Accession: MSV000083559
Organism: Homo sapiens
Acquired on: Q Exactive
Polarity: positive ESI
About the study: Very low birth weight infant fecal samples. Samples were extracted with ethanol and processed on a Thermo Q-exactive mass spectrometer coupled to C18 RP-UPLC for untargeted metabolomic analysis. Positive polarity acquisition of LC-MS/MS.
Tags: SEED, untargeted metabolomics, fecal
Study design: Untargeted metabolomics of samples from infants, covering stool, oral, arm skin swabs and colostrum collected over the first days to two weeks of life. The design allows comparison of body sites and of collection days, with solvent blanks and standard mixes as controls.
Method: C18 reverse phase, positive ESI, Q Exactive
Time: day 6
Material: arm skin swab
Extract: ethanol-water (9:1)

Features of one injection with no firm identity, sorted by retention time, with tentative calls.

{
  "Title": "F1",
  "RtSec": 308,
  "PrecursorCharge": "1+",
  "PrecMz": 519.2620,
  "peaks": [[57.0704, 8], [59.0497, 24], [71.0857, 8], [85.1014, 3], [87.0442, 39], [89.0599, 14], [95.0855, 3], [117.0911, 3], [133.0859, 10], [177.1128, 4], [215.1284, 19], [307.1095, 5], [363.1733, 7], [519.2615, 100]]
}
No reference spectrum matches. No formula scored well. Fragments with one fitting formula: 95.0855 C7H11+, 89.0599 C4H9O2+, 87.0442 C4H7O2+, 85.1014 C6H13+, 71.0857 C5H11+, 59.0497 C3H7O+, 57.0704 C4H9+. Possible markers: 89.0599 (polyethylene glycol unit).

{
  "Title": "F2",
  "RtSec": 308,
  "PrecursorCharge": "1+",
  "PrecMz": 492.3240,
  "peaks": [[57.0704, 13, "C4H9+"], [251.0469, 48, "C12H12O4P+"], [252.0497, 6], [307.1090, 58, "C16H20O4P+"], [308.1121, 9], [363.1726, 100, "C20H28O4P+"], [364.1761, 22], [419.2351, 43, "C24H36O4P+ loss of C4H11N"], [420.2382, 12], [475.2983, 12, "C28H44O4P+ loss of NH3"], [476.3012, 5]]
}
[M+NH4]+ of C28H43O4P; best candidate, uncertain: bis(2,4-ditert-butylphenyl) hydrogen phosphate, CC(C)(C)c1ccc(OP(=O)(O)Oc2ccc(C(C)(C)C)cc2C(C)(C)C)c(C(C)(C)C)c1. Confidence 0.64.
Candidates for C28H43O4P [M+NH4]+, with the chance of each: bis(2,4-ditert-butylphenyl) hydrogen phosphate, CC(C)(C)c1ccc(OP(=O)(O)Oc2ccc(C(C)(C)C)cc2C(C)(C)C)c(C(C)(C)C)c1 0.64; bis(2,6-ditert-butylphenyl) hydrogen phosphate, CC(C)(C)c1cccc(C(C)(C)C)c1OP(=O)(O)Oc1c(C(C)(C)C)cccc1C(C)(C)C 0.04; bis(3,5-ditert-butylphenyl) hydrogen phosphate, CC(C)(C)c1cc(OP(=O)(O)Oc2cc(C(C)(C)C)cc(C(C)(C)C)c2)cc(C(C)(C)C)c1 0.03; something else 0.29

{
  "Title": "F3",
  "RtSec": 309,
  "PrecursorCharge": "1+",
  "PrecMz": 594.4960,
  "peaks": [[55.0548, 12, "C4H7+"], [73.0652, 100, "C4H9O+"], [89.0598, 6], [145.1227, 14, "C8H17O2+"]]
}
Best ion formula, uncertain: C32H68NO8+. Confidence 0.52.
Candidates for C32H64O8 [M+NH4]+, with the chance of each: 1,6,11,16,21,26,31,36-octaoxacyclotetracontane, C1CCOCCCCOCCCCOCCCCOCCCCOCCCCOCCCCOCCCCOC1 0.32; something else 0.68

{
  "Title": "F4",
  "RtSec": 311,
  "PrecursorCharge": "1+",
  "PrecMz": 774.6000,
  "peaks": [[57.0341, 22, "C3H5O+"], [57.0704, 12, "C4H9+"], [59.0497, 100, "C3H7O+"], [71.0862, 19, "C5H11+"], [81.0702, 7, "C6H9+"], [87.0442, 15, "C4H7O2+"], [89.0599, 53, "C4H9O2+"], [115.0753, 22, "C6H11O2+"], [117.0912, 24, "C6H13O2+"], [133.0860, 36, "C6H13O3+"], [175.1340, 10, "C9H19O3+"], [276.1758, 7, "C20H22N+"], [737.8571, 7]]
}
C39H84NO13+; most likely C39H80O13 as [M+NH4]+. No structure assigned. Confidence 0.74.
Candidates for C39H80O13 [M+NH4]+, with the chance of each: CCCCCCCCCCOCC(C)OCC(C)OCC(C)OCC(C)OCC(C)OCCOCCOCCOCCOCCOCCOCCO (in silico) 0.21; something else 0.79

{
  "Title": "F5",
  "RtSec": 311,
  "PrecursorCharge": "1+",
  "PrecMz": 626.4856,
  "peaks": [[57.0704, 31, "C4H9+"], [59.0497, 21, "C3H7O+"], [69.0704, 21, "C5H9+"], [71.0860, 29, "C5H11+"], [81.0704, 20, "C6H9+"], [85.1016, 21, "C6H13+"], [87.0444, 23, "C4H7O2+"], [89.0598, 81, "C4H9O2+"], [90.9768, 25], [95.0858, 26, "C7H11+"], [133.0863, 40, "C6H13O3+"], [140.0684, 54], [158.9642, 21], [283.2627, 100, "C18H35O2+"]]
}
C32H68NO10+; most likely C32H64O10 as [M+NH4]+. No structure assigned. A better scan would help confirm this. Confidence 0.90.
Candidates for C32H64O10 [M+NH4]+, with the chance of each: CCCCCCCCCCCCCCCC(=O)OCCOCCOCCOCCOCCOCCOCCOCCO 0.47; something else 0.53

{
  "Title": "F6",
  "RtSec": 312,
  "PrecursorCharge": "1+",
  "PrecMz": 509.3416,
  "peaks": [[57.0704, 34, "C4H9+"], [71.0859, 29, "C5H11+"], [81.0704, 15, "C6H9+"], [85.1014, 24, "C6H13+"], [89.0599, 95], [95.0857, 16, "C7H11+"], [97.1013, 11, "C7H13+"], [109.1014, 14, "C8H13+"], [127.1122, 12, "C8H15O+"], [133.0863, 50], [177.1126, 13], [283.1764, 25, "C12H27O7+"], [365.2308, 13, "C19H34NaO5+"], [509.3442, 100, "C27H50NaO7+ (precursor)"]]
}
Best ion formula, uncertain: C27H50NaO7+.

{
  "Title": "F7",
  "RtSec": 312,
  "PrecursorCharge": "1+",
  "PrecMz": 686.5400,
  "peaks": [[57.0704, 37, "C4H9+"], [59.0497, 8, "C3H7O+"], [71.0859, 32, "C5H11+"], [73.0287, 6, "C3H5O2+"], [73.0652, 13, "C4H9O+"], [81.0702, 7, "C6H9+"], [85.1014, 20, "C6H13+"], [87.0443, 21, "C4H7O2+"], [89.0599, 100, "C4H9O2+"], [93.0705, 4, "C7H9+"], [97.1015, 5, "C7H13+"], [117.0913, 8, "C6H13O2+"], [133.0861, 59, "C6H13O3+"], [177.1125, 15, "C8H17O4+"]]
}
Tentatively CCCCCCCCCCCCCCCOCCOCCOCCOCCOCCOCCOCCOCCOCCOCCO or a related isomer (C35H72O11, [M+NH4]+). Confidence 0.52.
Candidates for C35H72O11 [M+NH4]+, with the chance of each: CCCCCCCCCCCCCCCOCCOCCOCCOCCOCCOCCOCCOCCOCCOCCO 0.40; something else 0.60

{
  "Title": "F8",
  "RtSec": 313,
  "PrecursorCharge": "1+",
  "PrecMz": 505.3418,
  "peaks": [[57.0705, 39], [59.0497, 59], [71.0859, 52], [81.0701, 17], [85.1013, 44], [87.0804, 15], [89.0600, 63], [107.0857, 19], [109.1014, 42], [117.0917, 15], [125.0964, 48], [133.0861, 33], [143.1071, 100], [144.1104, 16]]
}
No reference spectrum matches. No formula scored well. Fragments with one fitting formula: 117.0917 C6H13O2+, 109.1014 C8H13+, 107.0857 C8H11+, 89.0600 C4H9O2+, 85.1013 C6H13+, 81.0701 C6H9+, 71.0859 C5H11+, 59.0497 C3H7O+, 57.0705 C4H9+. Possible markers: 89.0600 (polyethylene glycol unit).

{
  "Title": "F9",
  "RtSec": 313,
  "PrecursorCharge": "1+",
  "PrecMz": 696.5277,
  "peaks": [[59.0497, 16, "C3H7O+"], [89.0599, 18, "C4H9O2+"], [133.0862, 10, "C6H13O3+"], [309.2786, 100, "C20H37O2+"], [310.2817, 19]]
}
Tentatively CCCCCCCCC=CCCCCCCCC(=O)OCCOCCOCCOCCOCCOCCOCCOCCOCCO or a related isomer (C36H70O11, [M+NH4]+). Confidence 0.65.
Candidates for C36H70O11 [M+NH4]+, with the chance of each: CCCCCCCCC=CCCCCCCCC(=O)OCCOCCOCCOCCOCCOCCOCCOCCOCCO 0.65; something else 0.35

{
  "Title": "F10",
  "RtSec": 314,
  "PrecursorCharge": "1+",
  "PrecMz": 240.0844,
  "peaks": [[59.0496, 6, "C3H7O+"], [87.0442, 69, "C4H7O2+"], [105.0336, 11, "C7H5O+"], [158.0815, 28, "C7H12NO3+ loss of C2H3NaO2"], [163.0755, 10], [172.0971, 100, "C8H14NO3+ loss of CHNaO2"], [173.1010, 10], [240.0846, 14, "C9H15NNaO5+ (precursor)"]]
}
Best ion formula, uncertain: C9H15NNaO5+. This ion alone may not settle the call. Confidence 0.65.

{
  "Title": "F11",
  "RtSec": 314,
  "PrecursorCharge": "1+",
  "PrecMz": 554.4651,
  "peaks": [[57.0704, 19, "C4H9+"], [71.0859, 23, "C5H11+"], [73.0653, 6, "C4H9O+"], [85.1015, 17, "C6H13+"], [87.0443, 4, "C4H7O2+"], [89.0599, 100], [117.0912, 5, "C6H13O2+"], [133.0861, 51], [134.0898, 4], [177.1123, 15], [327.2021, 7, "C14H31O8+"], [447.3474, 5], [537.4377, 5, "C29H61O8+ loss of NH3"]]
}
C29H64NO8+; most likely C29H60O8 as [M+NH4]+. No structure assigned. Confidence 0.87.
Candidates for C29H60O8 [M+NH4]+, with the chance of each: CCCCCCCCCCCCCCCOCCOCCOCCOCCOCCOCCOCCO 0.30; something else 0.70

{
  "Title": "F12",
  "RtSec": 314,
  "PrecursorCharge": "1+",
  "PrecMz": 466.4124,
  "peaks": [[57.0704, 23, "C4H9+"], [71.0859, 23, "C5H11+"], [73.0652, 6, "C4H9O+"], [85.1014, 19, "C6H13+"], [89.0599, 100], [90.0633, 4], [97.1014, 4, "C7H13+"], [133.0861, 52], [151.0969, 4, "C6H15O4+"], [177.1125, 10], [239.1492, 22, "C10H23O6+"], [447.3471, 4], [449.3847, 12, "C25H53O6+ loss of NH3"], [450.3891, 4]]
}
Tentatively CCCCCCCCCCCCCCCOCCOCCOCCOCCOCCO or a related isomer (C25H52O6, [M+NH4]+). Confidence 0.55.
Candidates for C25H52O6 [M+NH4]+, with the chance of each: CCCCCCCCCCCCCCCOCCOCCOCCOCCOCCO 0.55; something else 0.45

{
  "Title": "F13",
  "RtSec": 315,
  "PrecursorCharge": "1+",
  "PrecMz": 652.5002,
  "peaks": [[59.0497, 8, "C3H7O+"], [89.0599, 21], [95.0857, 4, "C7H11+"], [133.0861, 12], [309.2785, 100, "C20H37O2+"], [310.2819, 19]]
}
Tentatively CCCCCCCCC=CCCCCCCCC(=O)OCCOCCOCCOCCOCCOCCOCCOCCO or a related isomer (C34H66O10, [M+NH4]+). Confidence 0.59.
Candidates for C34H66O10 [M+NH4]+, with the chance of each: CCCCCCCCC=CCCCCCCCC(=O)OCCOCCOCCOCCOCCOCCOCCOCCO 0.59; something else 0.41

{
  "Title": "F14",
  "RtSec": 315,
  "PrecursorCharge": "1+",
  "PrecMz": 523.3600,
  "peaks": [[57.0704, 4, "C4H9+"], [71.0858, 4, "C5H11+"], [73.0287, 3, "C3H5O2+"], [81.0699, 2, "C6H9+"], [83.0857, 1, "C6H11+"], [85.1013, 3, "C6H13+"], [89.0597, 7], [133.0861, 4], [209.0784, 2, "C9H14NaO4+"], [211.0946, 15, "C9H16NaO4+"], [267.1209, 4, "C12H20NaO5+"], [283.1756, 1, "C12H27O7+"], [313.2735, 4, "C19H37O3+"], [523.3604, 100, "C28H52NaO7+ (precursor)"]]
}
Best ion formula, uncertain: C28H52NaO7+.

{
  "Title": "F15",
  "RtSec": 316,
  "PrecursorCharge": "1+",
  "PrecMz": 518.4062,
  "peaks": [[57.0704, 17, "C4H9+"], [71.0859, 14, "C5H11+"], [83.0858, 15, "C6H11+"], [95.0856, 13, "C7H11+"], [97.1013, 35, "C7H13+"], [107.0857, 10, "C8H11+"], [125.0963, 45, "C8H13O+"], [189.1125, 42, "C9H17O4+"], [227.1281, 100, "C12H19O4+"], [228.1313, 13], [245.1385, 34, "C12H21O5+"], [313.2737, 43, "C19H37O3+"], [483.3685, 60, "C28H51O6+ loss of H2O + NH3"], [484.3726, 24]]
}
Best ion formula, uncertain: C28H56NO7+.

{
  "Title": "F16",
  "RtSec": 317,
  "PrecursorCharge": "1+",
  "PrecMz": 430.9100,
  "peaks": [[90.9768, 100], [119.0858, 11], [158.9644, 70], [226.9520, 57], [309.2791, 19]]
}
Reads as inorganic or metal-containing ion. Confidence 0.80.

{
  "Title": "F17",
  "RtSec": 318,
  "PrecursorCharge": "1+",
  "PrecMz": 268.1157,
  "peaks": [[73.0288, 6, "C3H5O2+"], [87.0442, 48, "C4H7O2+"], [90.9768, 39], [95.0857, 6, "C7H11+"], [98.9844, 22], [101.0599, 63, "C5H9O2+"], [158.9647, 10], [172.0971, 68, "C8H14NO3+ loss of C3H5NaO2"], [172.9775, 6], [186.1128, 100, "C9H16NO3+ loss of C2H3NaO2"], [187.1162, 7], [208.0942, 5, "C9H15NNaO3+ loss of C2H4O2"], [251.2015, 6], [268.1161, 24, "C11H19NNaO5+ (precursor)"]]
}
C11H19NNaO5+; most likely C11H19NO5 as [M+Na]+. No structure assigned. This ion alone may not settle the call. Confidence 0.78.

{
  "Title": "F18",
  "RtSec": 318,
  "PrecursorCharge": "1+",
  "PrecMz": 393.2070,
  "peaks": [[55.0549, 5, "C4H7+"], [57.0704, 54, "C4H9+"], [59.9908, 17, "CH2NS+"], [71.0859, 7, "C5H11+"], [73.0289, 7], [89.0423, 4, "C4H9S+"], [89.0599, 15], [116.0530, 73, "C5H10NS+"], [133.0860, 5], [172.1157, 100, "C9H18NS+"], [173.1192, 9], [195.1230, 10], [204.0879, 19, "C9H18NS2+"], [377.3282, 4]]
}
C18H37N2OS3+; most likely C18H36N2OS3 as [M+H]+. No structure assigned. A better scan would help confirm this. Confidence 0.82.
Candidates for C18H36N2OS3 [M+H]+, with the chance of each: CCCCN(CCCC)C(=O)SSC(=S)N(CCCC)CCCC (in silico) 0.13; something else 0.87

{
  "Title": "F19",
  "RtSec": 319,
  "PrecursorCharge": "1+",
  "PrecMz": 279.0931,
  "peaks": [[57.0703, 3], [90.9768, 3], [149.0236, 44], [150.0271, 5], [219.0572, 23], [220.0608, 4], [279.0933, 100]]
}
Best ion formula, uncertain: C18H16OP+.

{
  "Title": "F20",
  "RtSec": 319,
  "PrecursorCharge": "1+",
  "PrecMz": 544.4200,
  "peaks": [[71.0860, 19, "C5H11+"], [81.0702, 25, "C6H9+"], [83.0859, 21, "C6H11+"], [89.0599, 18], [95.0857, 29, "C7H11+"], [97.1014, 45, "C7H13+"], [109.1013, 19, "C8H13+"], [125.0965, 42, "C8H13O+"], [189.1125, 30, "C9H17O4+"], [227.1282, 100, "C12H19O4+"], [245.1388, 28, "C12H21O5+"], [339.2894, 39, "C21H39O3+"], [509.3835, 61, "C30H53O6+ loss of H2O + NH3"], [510.3882, 19]]
}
Best ion formula, uncertain: C30H58NO7+.

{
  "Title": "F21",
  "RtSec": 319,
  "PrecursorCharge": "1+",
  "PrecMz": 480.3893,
  "peaks": [[57.0704, 44, "C4H9+"], [71.0859, 42, "C5H11+"], [73.0287, 34, "C3H5O2+"], [80.9481, 24], [81.0705, 7, "C6H9+"], [85.1015, 30, "C6H13+"], [89.0599, 100], [90.9769, 32], [95.0857, 19, "C7H11+"], [133.0862, 47], [158.9644, 9], [216.9229, 18], [239.1492, 28, "C10H23O6+"], [343.2243, 10]]
}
C25H54NO7+; most likely C25H50O7 as [M+NH4]+. No structure assigned. Confidence 0.90.
Candidates for C25H50O7 [M+NH4]+, with the chance of each: CCCCCCCCCCCCCCOCCOCCOCCOCCOCCOC=O (in silico) 0.11; CCCCCCCCCCCCCOCCOCCOCCOCCOCCOC(C)=O 0.05; something else 0.84

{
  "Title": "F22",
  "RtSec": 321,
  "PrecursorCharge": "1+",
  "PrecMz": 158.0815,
  "peaks": [[57.0704, 5, "C4H9+"], [73.0287, 100, "C3H5O2+ loss of C4H7NO"], [86.0602, 30, "C4H8NO+ loss of C3H4O2"], [87.0442, 25, "C4H7O2+ loss of C3H5NO"], [90.9768, 94], [102.0915, 23, "C5H12NO+ loss of C2O2"], [112.0758, 5, "C6H10NO+ loss of CH2O2"], [158.0815, 72, "C7H12NO3+ (precursor)"]]
}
Best ion formula, uncertain: C7H12NO3+. Confidence 0.81.

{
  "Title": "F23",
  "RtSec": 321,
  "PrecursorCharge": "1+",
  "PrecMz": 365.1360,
  "peaks": [[57.0704, 11, "C4H9+"], [71.0859, 6, "C5H11+"], [73.0286, 19, "C3H5O2+"], [81.0700, 3, "C6H9+"], [89.0598, 13], [90.9766, 12], [95.0855, 6, "C7H11+"], [109.1014, 7, "C8H13+"], [121.1014, 4, "C9H13+"], [123.1171, 3, "C9H15+"], [133.0864, 3], [151.0967, 8, "C6H15O4+"], [243.0999, 3, "C13H16NaO3+"], [365.1364, 100, "C20H22NaO5+ (precursor)"]]
}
Best ion formula, uncertain: C20H22NaO5+. This spectrum alone may not be enough to confirm it. Confidence 0.53.

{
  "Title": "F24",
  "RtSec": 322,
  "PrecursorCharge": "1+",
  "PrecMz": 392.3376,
  "peaks": [[57.0704, 48, "C4H9+"], [59.9907, 9], [71.0860, 24, "C5H11+"], [73.0288, 100, "C3H5O2+"], [85.1012, 17, "C6H13+"], [87.0442, 7, "C4H7O2+"], [89.0599, 42], [116.0531, 42], [133.0861, 14], [149.0237, 33], [151.0969, 36, "C6H15O4+"], [172.1157, 59], [184.8894, 6], [204.0882, 12]]
}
C21H46NO5+; most likely C21H42O5 as [M+NH4]+. No structure assigned. Confidence 0.76.
Candidates for C21H42O5 [M+NH4]+, with the chance of each: CCCCCCCCCCCCCCOCCOCCOCCOC=O (in silico) 0.17; something else 0.83

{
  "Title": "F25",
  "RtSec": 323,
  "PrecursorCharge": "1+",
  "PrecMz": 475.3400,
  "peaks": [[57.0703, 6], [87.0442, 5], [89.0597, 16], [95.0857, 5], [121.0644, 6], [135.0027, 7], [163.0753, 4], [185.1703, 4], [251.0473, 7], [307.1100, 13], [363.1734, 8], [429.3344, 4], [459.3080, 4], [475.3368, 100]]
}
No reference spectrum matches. No formula scored well. Losses from the precursor: CH2O2 to 429.3344. Fragments with one fitting formula: 95.0857 C7H11+, 89.0597 C4H9O2+, 87.0442 C4H7O2+, 57.0703 C4H9+. Possible markers: 89.0597 (polyethylene glycol unit).

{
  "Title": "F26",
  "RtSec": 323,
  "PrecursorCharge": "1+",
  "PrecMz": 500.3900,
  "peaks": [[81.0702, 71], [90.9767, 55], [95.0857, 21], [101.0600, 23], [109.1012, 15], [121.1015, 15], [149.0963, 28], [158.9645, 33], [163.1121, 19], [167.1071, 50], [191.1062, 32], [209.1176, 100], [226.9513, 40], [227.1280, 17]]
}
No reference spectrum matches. No formula scored well. Fragments with one fitting formula: 121.1015 C9H13+, 109.1012 C8H13+, 95.0857 C7H11+, 81.0702 C6H9+.

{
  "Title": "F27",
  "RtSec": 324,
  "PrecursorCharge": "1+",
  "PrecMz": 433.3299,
  "peaks": [[69.0342, 4, "C4H5O+"], [81.0701, 4, "C6H9+"], [87.0444, 14, "C4H7O2+"], [90.9768, 22], [95.0858, 5, "C7H11+"], [117.9372, 4], [119.0858, 53, "C9H11+"], [120.0892, 6], [135.0805, 21, "C9H11O+"], [158.9645, 8], [162.9977, 4], [230.9878, 4], [387.3253, 6, "C26H43O2+ loss of CH2O2"], [433.3300, 100, "C27H45O4+ (precursor)"]]
}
Best ion formula, uncertain: C27H45O4+. A better scan would help confirm this. Confidence 0.82.

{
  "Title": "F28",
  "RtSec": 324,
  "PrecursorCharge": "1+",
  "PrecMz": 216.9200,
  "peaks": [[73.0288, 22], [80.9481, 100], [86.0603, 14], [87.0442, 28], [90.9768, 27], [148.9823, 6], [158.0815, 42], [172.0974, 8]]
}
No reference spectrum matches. No formula scored well.

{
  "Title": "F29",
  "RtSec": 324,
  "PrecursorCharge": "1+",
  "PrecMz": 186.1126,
  "peaks": [[60.0448, 7, "C2H6NO+"], [87.0443, 24, "C4H7O2+ loss of C5H9NO"], [88.0218, 6], [101.0599, 100, "C5H9O2+ loss of C4H7NO"], [102.0631, 7], [114.9564, 4], [115.9639, 4], [116.9721, 8], [117.9800, 11], [118.9673, 5], [119.9754, 6], [121.9664, 6], [132.9669, 4], [186.1130, 30, "C9H16NO3+ (precursor)"]]
}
Best ion formula, uncertain: C9H16NO3+. Confidence 0.63.
